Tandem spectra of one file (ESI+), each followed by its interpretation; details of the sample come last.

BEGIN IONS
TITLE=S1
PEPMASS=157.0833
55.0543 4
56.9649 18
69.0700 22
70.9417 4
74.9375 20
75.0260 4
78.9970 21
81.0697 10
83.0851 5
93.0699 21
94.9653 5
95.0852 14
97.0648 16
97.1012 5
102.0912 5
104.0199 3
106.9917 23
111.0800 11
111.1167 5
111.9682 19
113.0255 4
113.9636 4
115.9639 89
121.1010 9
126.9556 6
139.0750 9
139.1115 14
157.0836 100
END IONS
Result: Ion formula probably C6H14NaO3+. This scan alone may not settle the call. Much of the strong signal is not assigned to this ion. tR 442 s.

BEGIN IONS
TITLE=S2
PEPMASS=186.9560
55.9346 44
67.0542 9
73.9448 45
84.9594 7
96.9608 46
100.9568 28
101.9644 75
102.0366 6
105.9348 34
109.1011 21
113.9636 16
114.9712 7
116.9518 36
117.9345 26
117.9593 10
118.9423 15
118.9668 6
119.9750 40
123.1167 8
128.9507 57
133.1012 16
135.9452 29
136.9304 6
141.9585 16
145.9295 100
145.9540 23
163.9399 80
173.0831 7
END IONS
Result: Reads as inorganic or metal-containing ion. Estimated probability 0.80. tR 442 s.

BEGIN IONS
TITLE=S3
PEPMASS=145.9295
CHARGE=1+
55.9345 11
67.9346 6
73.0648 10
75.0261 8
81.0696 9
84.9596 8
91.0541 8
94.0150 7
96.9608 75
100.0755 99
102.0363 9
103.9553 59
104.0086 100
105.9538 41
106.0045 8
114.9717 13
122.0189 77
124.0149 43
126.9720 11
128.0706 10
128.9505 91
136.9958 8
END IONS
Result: Reads as iron adduct ion (FeC2H2O4+). Estimated probability 0.97. tR 442 s.

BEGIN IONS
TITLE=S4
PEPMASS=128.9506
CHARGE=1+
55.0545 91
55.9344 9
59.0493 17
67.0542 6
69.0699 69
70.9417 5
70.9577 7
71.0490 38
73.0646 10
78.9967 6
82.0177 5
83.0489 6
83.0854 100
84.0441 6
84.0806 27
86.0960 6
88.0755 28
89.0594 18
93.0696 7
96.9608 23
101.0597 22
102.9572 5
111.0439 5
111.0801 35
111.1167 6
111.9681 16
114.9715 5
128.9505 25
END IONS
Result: Formula: undetermined. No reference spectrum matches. tR 443 s.

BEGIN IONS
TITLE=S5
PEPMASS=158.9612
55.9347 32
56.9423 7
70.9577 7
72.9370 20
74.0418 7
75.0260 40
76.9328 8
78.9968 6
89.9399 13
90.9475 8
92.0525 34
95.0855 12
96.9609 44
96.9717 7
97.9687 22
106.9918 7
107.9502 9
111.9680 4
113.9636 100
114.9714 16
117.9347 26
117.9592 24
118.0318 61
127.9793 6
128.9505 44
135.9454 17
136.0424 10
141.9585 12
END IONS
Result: Reads as inorganic or metal-containing ion. Estimated probability 0.80. tR 443 s.

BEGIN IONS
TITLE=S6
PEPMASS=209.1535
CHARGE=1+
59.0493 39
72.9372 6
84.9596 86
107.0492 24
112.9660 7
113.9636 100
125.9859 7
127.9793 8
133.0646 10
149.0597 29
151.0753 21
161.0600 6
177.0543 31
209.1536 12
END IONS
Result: Ion formula probably C13H21O2+. Much of the strong signal is not assigned to this ion. tR 443 s.

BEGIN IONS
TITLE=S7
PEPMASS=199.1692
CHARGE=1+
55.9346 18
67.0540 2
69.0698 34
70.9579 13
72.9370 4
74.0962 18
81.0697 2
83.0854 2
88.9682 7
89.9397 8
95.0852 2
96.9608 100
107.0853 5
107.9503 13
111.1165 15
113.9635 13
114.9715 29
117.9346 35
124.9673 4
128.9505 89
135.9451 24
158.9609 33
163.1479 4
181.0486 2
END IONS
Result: Ion formula probably C12H23O2+. Much of the strong signal is not assigned to this ion. tR 444 s.

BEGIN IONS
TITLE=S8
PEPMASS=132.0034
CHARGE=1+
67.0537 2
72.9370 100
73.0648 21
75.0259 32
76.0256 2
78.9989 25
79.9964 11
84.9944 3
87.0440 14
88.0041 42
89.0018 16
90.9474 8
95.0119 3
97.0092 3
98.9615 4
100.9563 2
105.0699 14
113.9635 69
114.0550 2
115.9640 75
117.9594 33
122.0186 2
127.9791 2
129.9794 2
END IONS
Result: Formula: undetermined. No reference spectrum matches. tR 444 s.

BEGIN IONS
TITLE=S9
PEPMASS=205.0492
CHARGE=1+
55.9346 10
57.0700 6
73.9449 10
96.9609 16
105.0698 9 C8H9+ loss of C3O4
105.9346 10
107.9503 2
113.9634 2
114.9714 6
117.9348 8
118.9424 4
128.9507 16
133.0646 94 C9H9O+ loss of C2O3
134.0682 4
135.9453 9
141.9589 5
143.0491 3
145.9295 39
149.0231 60 C8H5O3+ loss of C3H4O
150.0267 2
159.0442 6 C10H7O2+ loss of CH2O2
161.0595 100 C10H9O2+ loss of CO2
162.0630 8
163.9400 37
177.0542 8 C10H9O3+ loss of CO
177.9564 3
187.0390 18 C11H7O3+ loss of H2O
205.0487 10 C11H9O4+ precursor
END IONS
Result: Ion formula probably C11H9O4+. Estimated probability 0.82. tR 445 s.

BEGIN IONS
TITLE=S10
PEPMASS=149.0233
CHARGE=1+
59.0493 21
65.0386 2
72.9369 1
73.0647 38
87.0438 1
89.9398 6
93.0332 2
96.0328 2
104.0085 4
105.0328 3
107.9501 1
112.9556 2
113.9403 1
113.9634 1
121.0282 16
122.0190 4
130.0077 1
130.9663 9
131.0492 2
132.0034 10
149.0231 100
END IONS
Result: Ion formula probably C8H5O3+. Possibly formed in the source. tR 447 s.

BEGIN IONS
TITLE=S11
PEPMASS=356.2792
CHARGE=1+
118.0777 15 C9H10+•
133.1013 3
159.0803 7 C11H11O+ loss of C9H27NO3
160.1242 3
161.0958 100 C11H13O+ loss of C9H25NO3
162.0991 4
175.1113 3
176.1194 38 C12H16O+•
177.0906 44 C11H13O2+ loss of C9H25NO2
249.1843 82
250.1882 11
END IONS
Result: Tentatively 1,4-bis(2-tert-butylperoxypropan-2-yl)benzene, CC(C)(C)OOC(C)(C)c1ccc(C(C)(C)OOC(C)(C)C)cc1 (C20H34O4, [M+NH4]+). Estimated probability 0.57. tR 447 s.
Candidates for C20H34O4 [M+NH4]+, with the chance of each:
  1,4-bis(2-tert-butylperoxypropan-2-yl)benzene, CC(C)(C)OOC(C)(C)c1ccc(C(C)(C)OOC(C)(C)C)cc1 (57%)
  not listed (43%)

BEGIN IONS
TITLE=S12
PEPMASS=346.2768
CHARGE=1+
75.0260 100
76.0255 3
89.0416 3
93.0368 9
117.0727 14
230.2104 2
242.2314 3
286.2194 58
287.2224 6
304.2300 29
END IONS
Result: Precursor loses C3H6 to 304.2300. Candidate ion formulas, none certain: C19H40NO2S+, score 0.21. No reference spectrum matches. tR 448 s.

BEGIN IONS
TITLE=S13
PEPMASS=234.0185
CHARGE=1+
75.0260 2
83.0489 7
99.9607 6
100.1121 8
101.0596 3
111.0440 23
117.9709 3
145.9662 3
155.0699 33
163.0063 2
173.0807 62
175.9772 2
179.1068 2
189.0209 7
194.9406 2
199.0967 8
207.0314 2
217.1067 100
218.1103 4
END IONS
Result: Small ions: 83.0489 C5H7O+. Formula: undetermined. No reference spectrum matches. tR 448 s.

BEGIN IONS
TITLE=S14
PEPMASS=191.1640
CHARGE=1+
57.0701 18 C4H9+ loss of C6H14O3
59.0493 100 C3H7O+ loss of C7H16O2
73.0646 4 C4H9O+ loss of C6H14O2
101.0597 5 C5H9O2+ loss of C5H14O
105.9628 64
108.9042 5
110.0085 2
110.9770 2
113.0252 4
119.0490 3
125.9639 8
126.9722 3
128.0197 2
131.9508 3
137.9642 5
145.1004 2
149.0229 5
149.9312 3
149.9520 24
154.9669 4
173.0960 2
174.0541 3
END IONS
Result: C10H23O3+; most likely C10H22O3 as [M+H]+. No structure assigned. Class: Organooxygen compounds. Estimated probability 0.81. tR 449 s.
Candidates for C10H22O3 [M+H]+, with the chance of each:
  1-(1-butoxypropan-2-yloxy)propan-2-ol, CCCCOCC(C)OCC(C)O (18%)
  2-(2-butoxypropoxy)propan-1-ol, CCCCOC(C)COC(C)CO (5%)
  not listed (77%)

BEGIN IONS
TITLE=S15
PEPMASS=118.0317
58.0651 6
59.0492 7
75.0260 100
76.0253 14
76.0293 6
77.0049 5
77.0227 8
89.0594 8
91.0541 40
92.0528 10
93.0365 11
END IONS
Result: Reads as aluminium adduct ion (AlC2H7N2O2+). Estimated probability 0.63. tR 450 s.

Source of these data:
The study covers: Aspergillaceae sp., Meruliaceae sp.
Acquired on: Q Exactive Plus
Study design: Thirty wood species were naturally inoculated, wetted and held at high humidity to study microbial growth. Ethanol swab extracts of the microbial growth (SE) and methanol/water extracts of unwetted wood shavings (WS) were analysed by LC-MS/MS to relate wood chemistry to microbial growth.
Preparation in this study: Swabs extracted in ethanol, dried and reconstituted in 5% acetonitrile/water with 0.1% formic acid; wood shavings (20 mg) extracted in 50/50 methanol/water overnight; reversed-phase LC-MS/MS on Q Exactive Plus.
Extract: ethanol swab extract
Method: reverse phase LC-MS/MS, Q Exactive Plus
Material: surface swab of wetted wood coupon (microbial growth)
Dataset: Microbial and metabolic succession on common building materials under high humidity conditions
Keywords: metabolomics, built environment, wood
